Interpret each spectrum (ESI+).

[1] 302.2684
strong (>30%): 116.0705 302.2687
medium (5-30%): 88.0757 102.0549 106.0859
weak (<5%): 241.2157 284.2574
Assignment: Ion C17H36NO3+, likely [M+H]+ of C17H35NO3; structure open. It comes off at 293 s.
Candidates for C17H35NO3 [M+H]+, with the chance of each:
CCCCCCCCCCCCCNC(C(=O)O)C(C)O, p=16%
N,N-bis(2-hydroxyethyl)tridecanamide, CCCCCCCCCCCCC(=O)N(CCO)CCO, p=6%
something else, p=78%
Annotated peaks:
302.2687: C17H36NO3+ precursor
116.0705: C5H10NO2+
106.0859: C4H12NO2+
102.0549: C4H8NO2+
88.0757: C4H10NO+

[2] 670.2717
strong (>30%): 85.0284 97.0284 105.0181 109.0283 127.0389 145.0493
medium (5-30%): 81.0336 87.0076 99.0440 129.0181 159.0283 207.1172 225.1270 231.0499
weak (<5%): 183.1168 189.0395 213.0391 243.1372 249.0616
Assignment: Tentative composition C31H44NO15+. It comes off at 238 s.
Annotated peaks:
243.1372: C16H19O2+
231.0499: C9H11O7+
225.1270: C16H17O+
213.0391: C9H9O6+
207.1172: C16H15+
189.0395: C7H9O6+
183.1168: C14H15+
159.0283: C6H7O5+
145.0493: C6H9O4+
129.0181: C5H5O4+
127.0389: C6H7O3+
109.0283: C6H5O2+
105.0181: C3H5O4+
99.0440: C5H7O2+
97.0284: C5H5O2+
87.0076: C3H3O3+
85.0284: C4H5O2+
81.0336: C5H5O+

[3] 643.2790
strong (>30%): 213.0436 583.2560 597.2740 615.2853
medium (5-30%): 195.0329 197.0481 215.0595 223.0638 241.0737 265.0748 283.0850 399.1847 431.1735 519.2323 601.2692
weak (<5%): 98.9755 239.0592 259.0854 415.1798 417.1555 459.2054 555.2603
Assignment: Mass differences fit C2H2O to 601.2692, CH2O2 to 597.2740, C2H4O2 to 583.2560. It comes off at 265 s.

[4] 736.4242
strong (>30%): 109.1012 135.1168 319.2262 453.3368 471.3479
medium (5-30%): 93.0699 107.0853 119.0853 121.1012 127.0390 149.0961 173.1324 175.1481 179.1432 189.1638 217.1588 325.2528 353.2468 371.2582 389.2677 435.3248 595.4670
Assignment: Ion C39H62NO12+, likely [M+NH4]+ of C39H58O12; structure open. It comes off at 255 s.
Annotated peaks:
471.3479: C30H47O4+
453.3368: C30H45O3+
435.3248: C30H43O2+
389.2677: C24H37O4+
371.2582: C24H35O3+
353.2468: C24H33O2+
325.2528: C23H33O+
319.2262: C20H31O3+
217.1588: C15H21O+
189.1638: C14H21+
179.1432: C12H19O+
175.1481: C13H19+
173.1324: C13H17+
149.0961: C10H13O+
135.1168: C10H15+
127.0390: C6H7O3+
121.1012: C9H13+
119.0853: C9H11+
109.1012: C8H13+
107.0853: C8H11+
93.0699: C7H9+

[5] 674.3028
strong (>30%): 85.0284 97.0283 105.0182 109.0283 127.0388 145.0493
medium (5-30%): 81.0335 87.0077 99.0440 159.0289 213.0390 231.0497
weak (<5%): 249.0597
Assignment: Tentative composition C31H48NO15+. It comes off at 249 s.
Annotated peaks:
249.0597: C9H13O8+
231.0497: C9H11O7+
213.0390: C9H9O6+
159.0289: C6H7O5+
145.0493: C6H9O4+
127.0388: C6H7O3+
109.0283: C6H5O2+
105.0182: C3H5O4+
99.0440: C5H7O2+
97.0283: C5H5O2+
87.0077: C3H3O3+
85.0284: C4H5O2+
81.0335: C5H5O+

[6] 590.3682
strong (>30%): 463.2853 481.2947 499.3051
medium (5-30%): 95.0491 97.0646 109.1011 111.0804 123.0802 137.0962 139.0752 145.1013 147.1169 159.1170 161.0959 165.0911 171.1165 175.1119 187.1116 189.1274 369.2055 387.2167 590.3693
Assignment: Tentatively CCC(=O)OC(C)(C)C=CC(=O)C(C)(O)C1C(O)CC2(C)C3CC=C4C(CC(O)C(=O)C4(C)C)C3(C)C(=O)CC12C (C33H48O8, [M+NH4]+). Likely class: Steroids and steroid derivatives. It comes off at 265 s.
Candidates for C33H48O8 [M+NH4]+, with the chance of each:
CCC(=O)OC(C)(C)C=CC(=O)C(C)(O)C1C(O)CC2(C)C3CC=C4C(CC(O)C(=O)C4(C)C)C3(C)C(=O)CC12C, p=62%
something else, p=38%
Annotated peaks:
590.3693: C33H52NO8+ precursor
499.3051: C30H43O6+ (C3H9NO2 lost)
481.2947: C30H41O5+
463.2853: C30H39O4+
387.2167: C23H31O5+
369.2055: C23H29O4+
189.1274: C13H17O+
187.1116: C13H15O+
175.1119: C12H15O+
171.1165: C13H15+
165.0911: C10H13O2+
161.0959: C11H13O+
159.1170: C12H15+
147.1169: C11H15+
145.1013: C11H13+
139.0752: C8H11O2+
137.0962: C9H13O+
123.0802: C8H11O+
111.0804: C7H11O+
109.1011: C8H13+
97.0646: C6H9O+
95.0491: C6H7O+

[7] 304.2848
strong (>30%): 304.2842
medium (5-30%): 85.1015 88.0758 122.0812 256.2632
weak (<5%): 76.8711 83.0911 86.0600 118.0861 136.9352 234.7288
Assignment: [M+H]+ of C17H37NO3; a weak lead is N,N-bis(2-hydroxyethyl)tridecan-1-amine oxide, CCCCCCCCCCCCC[N+]([O-])(CCO)CCO or something close to it. Likely class: Organonitrogen compounds. It comes off at 275 s.
Candidates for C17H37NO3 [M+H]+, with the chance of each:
N,N-bis(2-hydroxyethyl)tridecan-1-amine oxide, CCCCCCCCCCCCC[N+]([O-])(CCO)CCO, p=65%
something else, p=35%
Annotated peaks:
304.2842: C17H38NO3+ precursor
256.2632: C16H34NO+ (CH4O2 lost)
122.0812: C4H12NO3+
118.0861: C5H12NO2+
88.0758: C4H10NO+
86.0600: C4H8NO+
85.1015: C6H13+

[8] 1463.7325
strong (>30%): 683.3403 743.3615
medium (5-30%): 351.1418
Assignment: Tentative composition C76H112NaO26+. Some main peaks are unassigned, so the spectrum may be mixed. It comes off at 223 s.

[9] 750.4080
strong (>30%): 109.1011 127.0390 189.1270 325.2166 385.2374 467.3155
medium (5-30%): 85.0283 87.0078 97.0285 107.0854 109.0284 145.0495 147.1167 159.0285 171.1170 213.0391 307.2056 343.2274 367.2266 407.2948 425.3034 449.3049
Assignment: Ion C39H60NO13+, likely [M+NH4]+ of C39H56O13; structure open. It comes off at 257 s.
Candidates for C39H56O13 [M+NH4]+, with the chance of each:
CC(C)=CC1CC(C)(O)C2C(CC3(C)C4CC=C5C(CC(OC6OC(COC(=O)CC(=O)O)C(O)C(O)C6O)C(=O)C5(C)C)C4(C)C(=O)CC23C)O1 (in silico), p=17%
something else, p=83%
Annotated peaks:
467.3155: C30H43O4+
449.3049: C30H41O3+
407.2948: C28H39O2+
385.2374: C24H33O4+
367.2266: C24H31O3+
343.2274: C22H31O3+
325.2166: C22H29O2+
307.2056: C22H27O+
213.0391: C9H9O6+
189.1270: C13H17O+
171.1170: C13H15+
159.0285: C6H7O5+
147.1167: C11H15+
145.0495: C6H9O4+
127.0390: C6H7O3+
109.1011: C8H13+
109.0284: C6H5O2+
107.0854: C8H11+
97.0285: C5H5O2+
87.0078: C3H3O3+
85.0283: C4H5O2+

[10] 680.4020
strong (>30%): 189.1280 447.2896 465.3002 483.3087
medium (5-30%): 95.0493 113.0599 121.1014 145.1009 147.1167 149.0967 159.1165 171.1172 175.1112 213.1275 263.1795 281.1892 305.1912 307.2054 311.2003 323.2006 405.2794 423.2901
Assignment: Ion C36H58NO11+, likely [M+NH4]+ of C36H54O11; structure open. It comes off at 244 s.

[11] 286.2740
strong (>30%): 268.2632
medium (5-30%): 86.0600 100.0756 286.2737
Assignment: Ion C17H36NO2+, likely [M+H]+ of C17H35NO2; structure open. It comes off at 293 s.
Annotated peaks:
286.2737: C17H36NO2+ precursor
268.2632: C17H34NO+ (H2O lost)
100.0756: C5H10NO+
86.0600: C4H8NO+

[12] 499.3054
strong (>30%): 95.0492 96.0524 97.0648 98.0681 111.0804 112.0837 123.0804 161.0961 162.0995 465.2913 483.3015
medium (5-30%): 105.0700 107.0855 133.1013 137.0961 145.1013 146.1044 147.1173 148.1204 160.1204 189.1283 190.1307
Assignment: Ion C30H43O6+, likely [M+H]+ of C30H42O6; structure open. Likely class: Steroids and steroid derivatives. It comes off at 266 s.
Candidates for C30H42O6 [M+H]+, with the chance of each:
C=C(C)C=CC(=O)C(C)(O)C1C(O)CC2(C)C3CC=C4C(CC(O)C(=O)C4(C)C)C3(C)C(=O)CC12C, p=14%
something else, p=86%
Annotated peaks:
189.1283: C13H17O+
161.0961: C11H13O+
147.1173: C11H15+
145.1013: C11H13+
137.0961: C9H13O+
133.1013: C10H13+
123.0804: C8H11O+
111.0804: C7H11O+
107.0855: C8H11+
105.0700: C8H9+
97.0648: C6H9O+
95.0492: C6H7O+

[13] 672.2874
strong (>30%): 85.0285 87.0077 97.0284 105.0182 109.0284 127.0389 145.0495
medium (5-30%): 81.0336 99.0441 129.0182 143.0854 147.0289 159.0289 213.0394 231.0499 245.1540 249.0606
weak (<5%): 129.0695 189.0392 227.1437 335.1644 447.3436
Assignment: Ion C31H46NO15+, likely [M+NH4]+ of C31H42O15; structure open. It comes off at 241 s.
Annotated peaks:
335.1644: C22H23O3+
249.0606: C9H13O8+
245.1540: C16H21O2+
231.0499: C9H11O7+
227.1437: C16H19O+
213.0394: C9H9O6+
159.0289: C6H7O5+
147.0289: C5H7O5+
145.0495: C6H9O4+
143.0854: C11H11+
129.0695: C10H9+
129.0182: C5H5O4+
127.0389: C6H7O3+
109.0284: C6H5O2+
105.0182: C3H5O4+
99.0441: C5H7O2+
97.0284: C5H5O2+
87.0077: C3H3O3+
85.0285: C4H5O2+
81.0336: C5H5O+

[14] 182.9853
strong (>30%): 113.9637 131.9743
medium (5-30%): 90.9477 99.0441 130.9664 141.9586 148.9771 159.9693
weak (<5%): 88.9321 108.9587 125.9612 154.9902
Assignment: Reads as inorganic or metal-containing ion. It comes off at 264 s.

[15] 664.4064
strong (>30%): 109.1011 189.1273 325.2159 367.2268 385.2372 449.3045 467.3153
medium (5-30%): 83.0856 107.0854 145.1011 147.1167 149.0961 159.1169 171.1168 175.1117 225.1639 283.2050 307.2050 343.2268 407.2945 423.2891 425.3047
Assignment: Ion C36H58NO10+, likely [M+NH4]+ of C36H54O10; structure open. Likely class: Steroids and steroid derivatives. It comes off at 250 s.
Candidates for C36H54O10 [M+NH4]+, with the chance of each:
CC(C)=CC1CC(C)(O)C2C(CC3(C)C4CC=C5C(CC(OC6OC(CO)C(O)C(O)C6O)C(=O)C5(C)C)C4(C)C(=O)CC23C)O1 (in silico), p=12%
something else, p=88%
Annotated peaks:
467.3153: C30H43O4+
425.3047: C28H41O3+
423.2891: C28H39O3+
407.2945: C28H39O2+
385.2372: C24H33O4+
367.2268: C24H31O3+
343.2268: C22H31O3+
325.2159: C22H29O2+
307.2050: C22H27O+
283.2050: C20H27O+
225.1639: C17H21+
189.1273: C13H17O+
175.1117: C12H15O+
171.1168: C13H15+
159.1169: C12H15+
149.0961: C10H13O+
147.1167: C11H15+
145.1011: C11H13+
109.1011: C8H13+
107.0854: C8H11+
83.0856: C6H11+

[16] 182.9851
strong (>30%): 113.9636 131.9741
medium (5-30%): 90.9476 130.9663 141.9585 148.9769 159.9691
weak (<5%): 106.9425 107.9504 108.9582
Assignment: Reads as inorganic or metal-containing ion. It comes off at 291 s.

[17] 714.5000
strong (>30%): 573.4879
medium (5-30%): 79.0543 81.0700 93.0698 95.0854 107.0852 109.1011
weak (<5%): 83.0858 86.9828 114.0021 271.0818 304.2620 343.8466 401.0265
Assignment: By mass alone: 109.1011 C8H13+, 107.0852 C8H11+, 95.0854 C7H11+, 93.0698 C7H9+, 81.0700 C6H9+, 79.0543 C6H7+. It comes off at 224 s.

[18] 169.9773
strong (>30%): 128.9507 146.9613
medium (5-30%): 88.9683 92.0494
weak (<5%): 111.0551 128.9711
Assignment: Reads as inorganic or metal-containing ion. It comes off at 295 s.

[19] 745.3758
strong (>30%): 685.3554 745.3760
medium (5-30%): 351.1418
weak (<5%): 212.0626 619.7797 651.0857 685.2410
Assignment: Ion C38H58NaO13+, likely [M+Na]+ of C38H58O13; structure open. It comes off at 225 s.
Candidates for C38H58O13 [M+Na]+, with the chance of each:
Arvenin II, CC(=O)OC(C)(C)CCC(=O)C(C)(O)C1C(O)CC2(C)C3CC=C4C(CC(OC5OC(CO)C(O)C(O)C5O)C(=O)C4(C)C)C3(C)C(=O)CC12C, p=15%
something else, p=85%
Annotated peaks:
745.3760: C38H58NaO13+ precursor
685.3554: C36H54NaO11+ (C2H4O2 lost)
351.1418: C16H24NaO7+

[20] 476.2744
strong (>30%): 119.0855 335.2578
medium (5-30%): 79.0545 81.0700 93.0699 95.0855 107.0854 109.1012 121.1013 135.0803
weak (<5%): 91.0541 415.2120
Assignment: By mass alone: 135.0803 C9H11O+, 121.1013 C9H13+, 119.0855 C9H11+, 109.1012 C8H13+, 107.0854 C8H11+, 95.0855 C7H11+, 93.0699 C7H9+, 81.0700 C6H9+, 79.0545 C6H7+. Ranked ion formulas (unconfirmed): C21H44NNaO7P+ 0.23. It comes off at 289 s.

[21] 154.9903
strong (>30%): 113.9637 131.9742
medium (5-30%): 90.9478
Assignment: Reads as inorganic or metal-containing ion. It comes off at 287 s.

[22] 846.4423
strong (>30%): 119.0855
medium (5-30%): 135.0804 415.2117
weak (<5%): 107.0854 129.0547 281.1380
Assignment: By mass alone: 135.0804 C9H11O+, 119.0855 C9H11+. It comes off at 290 s.

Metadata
Organism: Cucumis melo
MS platform: Q Exactive
Preparation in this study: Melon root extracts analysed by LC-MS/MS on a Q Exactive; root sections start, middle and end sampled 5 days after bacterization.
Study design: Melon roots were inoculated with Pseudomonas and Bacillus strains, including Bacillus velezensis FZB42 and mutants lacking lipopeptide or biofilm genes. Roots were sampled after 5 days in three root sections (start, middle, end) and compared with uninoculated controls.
Treatment: Pseudomonas 1606 plus Bacillus FZB42
Material: root, end section
Time: 5 days
Project: bacterized roots
